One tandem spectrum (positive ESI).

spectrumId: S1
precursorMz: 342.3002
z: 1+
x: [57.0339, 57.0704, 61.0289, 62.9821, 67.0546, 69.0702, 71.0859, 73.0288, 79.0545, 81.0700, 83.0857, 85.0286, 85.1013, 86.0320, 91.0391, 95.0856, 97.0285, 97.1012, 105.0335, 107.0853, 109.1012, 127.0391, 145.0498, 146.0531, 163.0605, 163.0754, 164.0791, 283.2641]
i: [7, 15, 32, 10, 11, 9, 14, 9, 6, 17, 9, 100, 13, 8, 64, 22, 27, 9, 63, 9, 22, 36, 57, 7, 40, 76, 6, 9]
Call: Tentative formulas, best first: C20H40NO3+ (score 0.78, explains 84%). The first would be C20H39NO3 as [M+H]+. If C20H40NO3+: assigned ions: 283.2641 C18H35O2+, 127.0391 C6H7O3+, 109.1012 C8H13+, 107.0853 C8H11+, 105.0335 C7H5O+, 97.1012 C7H13+, 97.0285 C5H5O2+, 95.0856 C7H11+, 91.0391 C3H7O3+, 85.1013 C6H13+, 85.0286 C4H5O2+, 83.0857 C6H11+, 81.0700 C6H9+, 79.0545 C6H7+, 73.0288 C3H5O2+, 71.0859 C5H11+, 69.0702 C5H9+, 67.0546 C5H7+, 61.0289 C2H5O2+, 57.0704 C4H9+, 57.0339 C3H5O+. Retention time: 333 s.

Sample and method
Organism or sample type: Homo sapiens
Instrument: Q Exactive
Study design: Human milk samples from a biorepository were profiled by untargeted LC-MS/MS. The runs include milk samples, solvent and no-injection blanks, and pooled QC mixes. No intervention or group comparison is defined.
Sample: material: human milk
Tags: Human milk, Breastmilk
MassIVE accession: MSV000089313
